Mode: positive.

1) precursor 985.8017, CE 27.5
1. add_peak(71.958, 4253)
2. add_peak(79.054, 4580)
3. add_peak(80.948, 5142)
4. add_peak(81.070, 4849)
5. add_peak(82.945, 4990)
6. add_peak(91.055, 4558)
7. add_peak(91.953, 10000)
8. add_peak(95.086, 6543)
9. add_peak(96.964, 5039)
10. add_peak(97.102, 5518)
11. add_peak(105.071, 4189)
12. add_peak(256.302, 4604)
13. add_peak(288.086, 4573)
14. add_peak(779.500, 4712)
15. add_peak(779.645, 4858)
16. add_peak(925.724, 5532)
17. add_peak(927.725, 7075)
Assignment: Best ion formula, uncertain: C64H106NO6+. The selected precursor is its M+1 isotope peak. Retention time: 20.0 min.

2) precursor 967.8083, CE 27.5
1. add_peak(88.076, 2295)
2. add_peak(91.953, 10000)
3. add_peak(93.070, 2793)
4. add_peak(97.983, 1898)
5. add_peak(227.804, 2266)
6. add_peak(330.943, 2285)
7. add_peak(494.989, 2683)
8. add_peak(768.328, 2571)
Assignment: Small ions: 93.070 C7H9+, 88.076 C4H10NO+. No formula scored well. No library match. The spectrum may be mixed. Retention time: 20.1 min.

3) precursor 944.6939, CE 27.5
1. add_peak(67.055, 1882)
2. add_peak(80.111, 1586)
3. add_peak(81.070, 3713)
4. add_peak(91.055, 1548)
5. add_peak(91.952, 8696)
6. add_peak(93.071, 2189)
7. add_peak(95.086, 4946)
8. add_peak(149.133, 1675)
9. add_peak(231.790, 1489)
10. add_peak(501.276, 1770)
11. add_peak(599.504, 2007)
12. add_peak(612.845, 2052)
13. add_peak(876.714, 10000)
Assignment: Small ions: 149.133 C11H17+, 95.086 C7H11+, 93.071 C7H9+, 91.055 C7H7+, 81.070 C6H9+, 67.055 C5H7+. Possible markers: 91.055 (benzyl or tropylium). No formula scored well. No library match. The spectrum may be mixed. Retention time: 20.1 min.

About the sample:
Species: Mus musculus
Mass spectrometer: Thermo Q Exactive Orbitrap
This injection: material: blood plasma; treatment: dimethyl fumarate; medium: control diet; diet: ctrl; chromatography: Reversed phase; Thermo Acclaim C30 (150 x 2.1mm,3um); sample source: Plasma
Study: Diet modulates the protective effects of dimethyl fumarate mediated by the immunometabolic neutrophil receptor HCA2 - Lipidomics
